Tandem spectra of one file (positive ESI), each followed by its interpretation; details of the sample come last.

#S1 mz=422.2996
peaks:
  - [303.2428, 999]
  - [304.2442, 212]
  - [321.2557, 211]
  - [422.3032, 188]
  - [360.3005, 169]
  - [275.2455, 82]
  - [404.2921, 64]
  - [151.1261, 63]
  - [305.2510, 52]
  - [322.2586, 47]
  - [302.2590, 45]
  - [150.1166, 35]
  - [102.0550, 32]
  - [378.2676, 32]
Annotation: Ranked ion formulas (unconfirmed): C23H40N3O4+ (77% of fragment height). The first would be C23H39N3O4 as [M+H]+. If C23H40N3O4+: peaks explained: 404.2921 C23H38N3O3+, 360.3005 C22H38N3O+, 321.2557 C19H33N2O2+, 305.2510 C20H33O2+, 303.2428 C19H31N2O+, 302.2590 C19H32N3+. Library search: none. RT = 4.9 min

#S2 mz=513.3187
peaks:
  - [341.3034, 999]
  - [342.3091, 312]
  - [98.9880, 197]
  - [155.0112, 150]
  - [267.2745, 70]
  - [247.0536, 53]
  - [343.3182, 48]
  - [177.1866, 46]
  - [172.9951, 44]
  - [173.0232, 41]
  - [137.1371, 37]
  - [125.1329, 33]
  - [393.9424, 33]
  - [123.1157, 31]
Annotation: A weak lead: LPG 18:0, C24H49O9P, [M+H]+. This scan alone may not settle the call. RT = 6.7 min.
Peaks:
  341.3034 C21H41O3+
  155.0112 C3H8O5P+

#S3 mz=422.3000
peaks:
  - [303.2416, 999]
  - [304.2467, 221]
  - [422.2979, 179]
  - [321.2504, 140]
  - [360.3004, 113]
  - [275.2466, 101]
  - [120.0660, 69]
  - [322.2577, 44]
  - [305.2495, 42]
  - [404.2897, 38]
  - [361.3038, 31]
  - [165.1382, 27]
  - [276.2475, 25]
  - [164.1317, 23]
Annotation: By mass alone: 120.0660 C4H10NO3+. Ranked ion formulas (unconfirmed): C21H45NO5P+ (87% of fragment height). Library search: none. RT = 4.9 min

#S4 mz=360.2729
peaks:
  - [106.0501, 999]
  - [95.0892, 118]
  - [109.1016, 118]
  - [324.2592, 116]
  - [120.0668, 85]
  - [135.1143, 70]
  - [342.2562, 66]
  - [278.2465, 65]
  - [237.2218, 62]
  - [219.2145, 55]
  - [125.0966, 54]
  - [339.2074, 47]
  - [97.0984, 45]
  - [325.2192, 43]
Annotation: Ion C19H38NO5+, likely [M+H]+ of C19H37NO5; structure open. This scan alone may not settle the call. RT = 4.9 min.
Peaks:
  278.2465 C18H32NO+
  237.2218 C16H29O+
  125.0966 C8H13O+
  120.0668 C4H10NO3+
  109.1016 C8H13+
  106.0501 C3H8NO3+

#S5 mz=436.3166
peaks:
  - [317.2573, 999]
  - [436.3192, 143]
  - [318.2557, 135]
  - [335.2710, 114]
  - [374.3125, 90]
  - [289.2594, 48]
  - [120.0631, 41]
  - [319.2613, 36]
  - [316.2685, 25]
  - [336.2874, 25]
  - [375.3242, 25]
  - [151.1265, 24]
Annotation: Ranked ion formulas (unconfirmed): C24H42N3O4+ (77% of fragment height). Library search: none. RT = 5.2 min

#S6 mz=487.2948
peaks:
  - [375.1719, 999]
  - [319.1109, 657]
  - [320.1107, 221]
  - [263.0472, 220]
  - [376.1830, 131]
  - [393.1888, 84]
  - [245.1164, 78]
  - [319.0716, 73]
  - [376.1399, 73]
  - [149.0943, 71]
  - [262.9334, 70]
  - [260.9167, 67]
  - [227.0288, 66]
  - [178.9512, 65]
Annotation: Tentatively CC(C)(C)c1cc2c(c(C(C)(C)C)c1)OP(=O)(O)Oc1c(cc(C(C)(C)C)cc1C(C)(C)C)C2 (C29H43O4P, [M+H]+). This scan alone may not settle the call. RT = 6.8 min.
Candidates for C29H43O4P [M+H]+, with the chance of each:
  CC(C)(C)c1cc2c(c(C(C)(C)C)c1)OP(=O)(O)Oc1c(cc(C(C)(C)C)cc1C(C)(C)C)C2, p=53%
  none of these, p=47%
Peaks:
  375.1719 C21H28O4P+
  319.1109 C17H20O4P+
  263.0472 C13H12O4P+

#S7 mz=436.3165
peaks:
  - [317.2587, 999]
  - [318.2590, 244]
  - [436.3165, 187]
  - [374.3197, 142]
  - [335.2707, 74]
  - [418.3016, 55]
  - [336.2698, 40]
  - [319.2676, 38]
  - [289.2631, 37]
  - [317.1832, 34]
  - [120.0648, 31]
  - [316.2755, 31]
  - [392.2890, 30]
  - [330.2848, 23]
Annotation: Ranked ion formulas (unconfirmed): C24H42N3O4+ (75% of fragment height). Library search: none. RT = 5.2 min

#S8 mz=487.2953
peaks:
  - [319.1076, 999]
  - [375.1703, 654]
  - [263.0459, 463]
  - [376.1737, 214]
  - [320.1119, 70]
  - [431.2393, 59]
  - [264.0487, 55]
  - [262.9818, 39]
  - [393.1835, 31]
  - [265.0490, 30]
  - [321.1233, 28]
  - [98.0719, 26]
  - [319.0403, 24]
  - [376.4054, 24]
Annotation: Tentatively CC(C)(C)c1cc2c(c(C(C)(C)C)c1)OP(=O)(O)Oc1c(cc(C(C)(C)C)cc1C(C)(C)C)C2 (C29H43O4P, [M+H]+). RT = 6.9 min.
Candidates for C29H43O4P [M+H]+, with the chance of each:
  CC(C)(C)c1cc2c(c(C(C)(C)C)c1)OP(=O)(O)Oc1c(cc(C(C)(C)C)cc1C(C)(C)C)C2, p=57%
  none of these, p=43%
Peaks:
  431.2393 C25H36O4P+
  375.1703 C21H28O4P+
  319.1076 C17H20O4P+
  263.0459 C13H12O4P+

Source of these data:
Species: Bacillus subtilis
MS platform: maXis
Sample: strain: EA-CB0015; genotype: morphotype T
Title: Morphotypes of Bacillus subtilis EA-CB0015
